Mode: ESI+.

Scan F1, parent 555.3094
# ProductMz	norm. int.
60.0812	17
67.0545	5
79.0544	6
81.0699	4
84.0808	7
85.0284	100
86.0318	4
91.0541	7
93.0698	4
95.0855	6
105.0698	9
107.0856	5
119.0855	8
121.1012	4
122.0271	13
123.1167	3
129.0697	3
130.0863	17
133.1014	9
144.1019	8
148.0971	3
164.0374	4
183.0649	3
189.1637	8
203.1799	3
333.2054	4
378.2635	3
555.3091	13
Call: Ranked ion formulas (unconfirmed): C28H47N2O7S+ 0.61. Under C28H47N2O7S+: assigned ions: 333.2054 C20H29O4+, 189.1637 C14H21+, 144.1019 C7H14NO2+, 133.1014 C10H13+, 130.0863 C6H12NO2+, 122.0271 C3H8NO2S+, 121.1012 C9H13+, 119.0855 C9H11+, 107.0856 C8H11+, 105.0698 C8H9+, 95.0855 C7H11+, 91.0541 C7H7+, 85.0284 C4H5O2+, 84.0808 C5H10N+, 81.0699 C6H9+, 79.0544 C6H7+, 67.0545 C5H7+, 60.0812 C3H10N+. RT = 253 s

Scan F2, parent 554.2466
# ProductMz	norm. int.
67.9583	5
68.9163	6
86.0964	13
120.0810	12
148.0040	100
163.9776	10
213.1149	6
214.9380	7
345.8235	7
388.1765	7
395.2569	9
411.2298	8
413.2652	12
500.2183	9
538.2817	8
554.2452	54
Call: By mass alone: 120.0810 C8H10N+, 86.0964 C5H12N+. RT = 220 s

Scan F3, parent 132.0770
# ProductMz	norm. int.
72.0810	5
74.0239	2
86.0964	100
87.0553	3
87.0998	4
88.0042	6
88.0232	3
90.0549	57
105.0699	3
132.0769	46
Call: Composition C4H10N3O2+; not identified further. RT = 210 s

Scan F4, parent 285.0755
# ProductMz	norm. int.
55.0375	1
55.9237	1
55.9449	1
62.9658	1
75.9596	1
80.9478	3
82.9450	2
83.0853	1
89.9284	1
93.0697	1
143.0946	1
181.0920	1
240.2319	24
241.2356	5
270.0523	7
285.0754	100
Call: Composition C16H13O5+; not identified further. This scan alone may not settle the call. RT = 253 s

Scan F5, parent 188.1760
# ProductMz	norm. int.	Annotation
58.9111	3
59.0495	5	C3H7O+ (C6H15N3 lost)
62.9434	3
64.0287	4
71.0493	6	C4H7O+ (C5H15N3 lost)
72.0810	100	C4H10N+ (C5H12N2O lost)
73.0844	4
84.0807	4	C5H10N+ (C4H12N2O lost)
88.9526	10
99.1086	4
100.0756	69	C5H10NO+ (C4H12N2 lost)
100.1119	4	C6H14N+ (C3H8N2O lost)
116.1072	5	C6H14NO+ (C3H8N2 lost)
117.1023	12	C5H13N2O+ (C4H9N lost)
121.9730	4
125.0961	4
147.9899	4
171.1493	32	C9H19N2O+ (NH3 lost)
188.1760	21	precursor
Call: [M+H]+ of C9H21N3O; best candidate, uncertain: N1-Acetylspermidine, CC(=O)NCCCNCCCCN. RT = 227 s.
Possible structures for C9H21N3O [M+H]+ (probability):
  N1-Acetylspermidine, CC(=O)NCCCNCCCCN (69%)
  other (31%)

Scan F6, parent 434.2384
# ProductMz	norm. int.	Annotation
90.9766	4
132.0945	2
135.0806	9	C9H11O+
181.0859	100	C10H13O3+
182.0893	10
237.1485	44	C14H21O3+ (C6H15NO6 lost)
238.1518	6
Call: Ion C20H36NO9+, likely [M+NH4]+ of C20H32O9; structure open. RT = 211 s

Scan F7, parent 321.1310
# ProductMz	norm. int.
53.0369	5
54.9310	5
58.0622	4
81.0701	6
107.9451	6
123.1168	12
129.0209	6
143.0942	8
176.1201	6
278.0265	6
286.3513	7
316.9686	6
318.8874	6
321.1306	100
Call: Composition C15H22NaO6+; not identified further. This ion alone may not settle the call. RT = 176 s

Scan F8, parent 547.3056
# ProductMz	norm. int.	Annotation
93.0700	4	C7H9+
95.0855	6	C7H11+
121.1014	6	C9H13+
126.0221	100	C2H8NO3S+
135.0807	5	C9H11O+
197.1328	27	C15H17+
199.1500	4
206.0482	6	C7H12NO4S+
209.1323	7
223.1477	7
224.0585	16	C7H14NO5S+
225.1637	6	C17H21+
235.1516	4	C15H23S+
237.1645	6	C18H21+
251.1791	7
253.1949	5	C19H25+
262.0741	4	C10H16NO5S+
305.2260	25
306.2292	5
323.2374	12
333.2207	7
388.4019	4
394.1661	7
445.2800	4	C23H41O8+ (C3H6N2S lost)
457.2769	4
476.2455	24	C26H38NO5S+ (H9NO3 lost)
494.2576	31	C26H40NO6S+ (2 H2O + NH3 lost)
495.2596	10
Call: Best ion formula, uncertain: C26H47N2O8S+. This scan alone may not settle the call. RT = 202 s

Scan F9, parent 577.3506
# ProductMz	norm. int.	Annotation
121.1010	5	C9H13+
126.0220	100	C2H8NO3S+
128.0174	8	C5H6NOS+
133.1014	7	C10H13+
145.1016	8	C11H13+
159.1165	16	C12H15+
171.1168	11	C13H15+
185.1322	8	C14H17+
197.1326	20	C15H17+
199.1482	14	C15H19+
201.1644	6	C15H21+
213.1639	7	C16H21+
215.1437	7	C15H19O+
224.0586	10	C7H14NO5S+
225.1279	6	C16H17O+
227.1798	8	C17H23+
253.1949	17	C19H25+
307.2415	40
308.2452	8
335.2360	18	C16H35N2O3S+
338.3670	6
350.1408	10
353.2477	7	C16H37N2O4S+
460.2507	11	C26H38NO4S+ (C2H15NO4 lost)
478.2617	79	C26H40NO5S+ (C2H13NO3 lost)
479.2641	22
480.2610	6	C22H42NO8S+ (C6H11N lost)
496.2717	13	C26H42NO6S+ (C2H11NO2 lost)
Call: Ion C28H53N2O8S+, likely [M+NH4]+ of C28H49NO8S; structure open. RT = 206 s

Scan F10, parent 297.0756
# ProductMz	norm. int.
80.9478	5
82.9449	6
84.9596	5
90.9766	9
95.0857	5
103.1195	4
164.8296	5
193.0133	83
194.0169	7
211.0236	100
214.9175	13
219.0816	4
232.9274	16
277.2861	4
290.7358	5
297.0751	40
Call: Composition C17H13O5+; not identified further. This ion alone may not settle the call. Much of the strong signal is not assigned to this ion. RT = 249 s

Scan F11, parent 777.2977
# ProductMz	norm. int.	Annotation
55.0313	4
166.9393	4
243.1127	7	C14H15N2O2+
285.1231	8	C16H17N2O3+
299.1387	100	C17H19N2O3+
300.1418	16
300.9065	4
301.1525	4
303.1337	10	C16H19N2O4+
375.7419	4
444.7856	4
475.1693	9
588.9211	4
647.9349	4
670.9689	4
Call: Ion C39H45N4O13+, likely [M+H]+ of C39H44N4O13; structure open. RT = 230 s

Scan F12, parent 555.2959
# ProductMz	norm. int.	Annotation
67.0544	5	C5H7+
85.0283	13	C4H5O2+
90.9766	5
119.0857	7	C9H11+
130.0499	5
144.1021	6
196.8304	5
199.8657	5
206.0567	5
314.2351	5
352.7329	5
386.3880	5
435.8866	5
439.3178	30
440.3196	8
452.7293	6
457.3282	80	C27H46NaO4+ (H2O4S lost)
457.4611	5
458.3311	22
469.1125	6
475.3390	100	C27H48NaO5+ (SO3 lost)
476.3432	30
Call: Ion C27H48NaO8S+, likely [M+Na]+ of C27H48O8S; structure open. Likely class: Steroids and steroid derivatives. This scan alone may not settle the call. RT = 247 s

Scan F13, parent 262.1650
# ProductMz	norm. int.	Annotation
69.0703	6	C5H9+ (C7H15NO5 lost)
70.0653	4	C4H8N+ (C8H16O5 lost)
72.0447	8	C3H6NO+ (C9H18O4 lost)
76.9466	4
85.0649	5	C5H9O+ (C7H15NO4 lost)
90.0549	100	C3H8NO2+ (C9H16O3 lost)
90.9766	9
95.0490	6	C6H7O+ (C6H17NO4 lost)
99.0802	7	C6H11O+ (C6H13NO4 lost)
102.0912	5	C5H12NO+ (C7H12O4 lost)
116.0343	14	C4H6NO3+ (C8H18O2 lost)
124.0758	7	C7H10NO+ (C5H14O4 lost)
127.0758	4	C7H11O2+ (C5H13NO3 lost)
132.1021	81	C6H14NO2+ (C6H10O3 lost)
133.1052	9
143.0940	4
167.1064	4
174.1123	5	C8H16NO3+ (C4H8O2 lost)
184.0970	14	C9H14NO3+ (C3H10O2 lost)
194.8492	4
195.0869	6
202.1075	42	C9H16NO4+ (C3H8O lost)
220.1178	22	C9H18NO5+ (C3H6 lost)
221.0658	5
239.0758	8
241.0639	4
244.1544	14	C12H22NO4+ (H2O lost)
262.1648	8	precursor
Call: [M+H]+ of C12H23NO5; best candidate, uncertain: CC(C)OC(=O)CCNC(=O)C(O)C(C)(C)CO. RT = 173 s.
Possible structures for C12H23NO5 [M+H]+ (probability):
  CC(C)OC(=O)CCNC(=O)C(O)C(C)(C)CO (52%)
  CCCOC(=O)CCNC(=O)C(O)C(C)(C)CO (5%)
  other (43%)

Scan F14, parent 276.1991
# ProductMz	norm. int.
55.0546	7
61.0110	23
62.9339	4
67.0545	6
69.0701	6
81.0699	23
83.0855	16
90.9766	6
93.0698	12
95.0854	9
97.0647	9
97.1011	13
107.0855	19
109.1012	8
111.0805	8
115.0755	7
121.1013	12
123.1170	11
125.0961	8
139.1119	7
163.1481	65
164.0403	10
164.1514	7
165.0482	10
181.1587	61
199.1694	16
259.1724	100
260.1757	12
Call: Ranked ion formulas (unconfirmed): C14H30NO2S+ 0.89. The first would be C14H29NO2S as [M+H]+. Under C14H30NO2S+: fragments: 259.1724 C14H27O2S+, 199.1694 C12H23O2+, 181.1587 C12H21O+, 163.1481 C12H19+, 139.1119 C9H15O+, 125.0961 C8H13O+, 123.1170 C9H15+, 121.1013 C9H13+, 115.0755 C6H11O2+, 111.0805 C7H11O+, 109.1012 C8H13+, 107.0855 C8H11+, 97.1011 C7H13+, 97.0647 C6H9O+, 95.0854 C7H11+, 93.0698 C7H9+, 83.0855 C6H11+, 81.0699 C6H9+, 69.0701 C5H9+, 67.0545 C5H7+, 61.0110 C2H5S+, 55.0546 C4H7+. Neutral losses: NH3 to 259.1724. RT = 246 s

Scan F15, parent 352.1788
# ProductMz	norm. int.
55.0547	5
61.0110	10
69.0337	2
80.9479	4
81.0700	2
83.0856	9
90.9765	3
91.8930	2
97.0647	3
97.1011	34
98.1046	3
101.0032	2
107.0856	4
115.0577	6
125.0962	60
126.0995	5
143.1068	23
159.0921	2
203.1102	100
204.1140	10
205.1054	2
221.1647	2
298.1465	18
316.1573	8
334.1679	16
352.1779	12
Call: Ranked ion formulas (unconfirmed): C15H30NO6S+ 0.90. The first would be C15H29NO6S as [M+H]+. Under C15H30NO6S+: peaks explained: 334.1679 C15H28NO5S+, 316.1573 C15H26NO4S+, 298.1465 C15H24NO3S+, 203.1102 C10H19O2S+, 143.1068 C8H15O2+, 125.0962 C8H13O+, 115.0577 C6H11S+, 107.0856 C8H11+, 97.1011 C7H13+, 83.0856 C6H11+, 61.0110 C2H5S+, 55.0547 C4H7+. Neutral losses: H2O to 334.1679, 3 H2O to 298.1465. RT = 181 s

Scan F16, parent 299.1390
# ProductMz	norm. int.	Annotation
85.0648	1
89.0597	1
113.8619	1
149.0234	1	C8H5O3+ (C9H14N2 lost)
179.0339	10
180.0374	1
185.0181	1
189.8083	1
197.0448	5
198.0479	1
198.1154	3	C13H14N2+•
211.1228	2	C14H15N2+ (C3H4O3 lost)
212.1071	1	C14H14NO+ (C3H5NO2 lost)
212.1304	3	C14H16N2+•
225.1021	4	C14H13N2O+ (C3H6O2 lost)
238.1217	1	C16H16NO+ (CH3NO2 lost)
239.1176	3	C15H15N2O+ (C2H4O2 lost)
240.1261	4	C15H16N2O+•
254.1170	4	C16H16NO2+ (CH3NO lost)
256.1202	2
257.1283	3	C15H17N2O2+ (C2H2O lost)
271.1439	20	C16H19N2O2+ (CO lost)
272.1479	3
282.1126	2	C17H16NO3+ (NH3 lost)
282.7164	1
284.1153	7	C16H16N2O3+•
285.1187	1
299.1387	100	precursor
Call: Ion C17H19N2O3+, likely [M+H]+ of C17H18N2O3; structure open. RT = 217 s

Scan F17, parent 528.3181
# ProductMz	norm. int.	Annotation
85.0646	10	C5H9O+
111.0806	9	C7H11O+
121.1011	11	C9H13+
134.9336	7
141.0184	9	C6H5O4+
141.9531	6
145.1014	9	C11H13+
149.1588	7
185.1327	12	C14H17+
211.2039	8
219.7886	8
220.7749	9
253.1952	16	C19H25+
281.2263	53	C21H29+
282.2291	16
291.1422	7
299.2367	100	C21H31O+
300.2401	24
335.2579	17	C21H35O3+ (C6H11NO6 lost)
388.2993	8
403.0322	7
Call: Ion C27H46NO9+, likely [M+NH4]+ of C27H42O9; structure open. Likely class: Steroids and steroid derivatives. RT = 228 s

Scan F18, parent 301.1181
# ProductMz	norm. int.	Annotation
89.0596	4
125.9908	4
128.8590	4
136.0760	7	C8H10NO+ (C8H7NO3 lost)
162.0546	5	C9H8NO2+ (C7H9NO2 lost)
165.9729	4
186.0915	5	C12H12NO+ (C4H5NO3 lost)
210.0912	5	C14H12NO+ (C2H5NO3 lost)
214.0865	7	C13H12NO2+ (C3H5NO2 lost)
227.0816	8	C13H11N2O2+ (C3H6O2 lost)
227.1180	12	C14H15N2O+ (C2H2O3 lost)
228.1014	15	C14H14NO2+ (C2H3NO2 lost)
238.9147	5
240.0893	10
241.0974	7	C14H13N2O2+ (C2H4O2 lost)
255.1127	100	C15H15N2O2+ (CH2O2 lost)
256.0965	55	C15H14NO3+ (CH3NO lost)
256.1159	18
265.1445	5
267.2873	5
268.0825	5
283.1073	11	C16H15N2O3+ (H2O lost)
284.0920	8	C16H14NO4+ (NH3 lost)
301.1180	17	precursor
Call: Best ion formula, uncertain: C16H17N2O4+. This scan alone may not settle the call. RT = 192 s

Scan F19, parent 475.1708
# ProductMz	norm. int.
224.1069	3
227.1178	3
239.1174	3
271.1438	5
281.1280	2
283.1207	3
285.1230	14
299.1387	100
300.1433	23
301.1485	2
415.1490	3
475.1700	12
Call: Ranked ion formulas (unconfirmed): C23H27N2O9+ 0.79. The first would be C23H26N2O9 as [M+H]+. Under C23H27N2O9+: fragment formulas: 299.1387 C17H19N2O3+, 285.1230 C16H17N2O3+, 271.1438 C16H19N2O2+. Neutral losses: C6H8O6 to 299.1387. RT = 212 s

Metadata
Source: Mus sp.
Instrument: Q Exactive
Sample: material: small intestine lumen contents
Project: Mice GI lumen contents
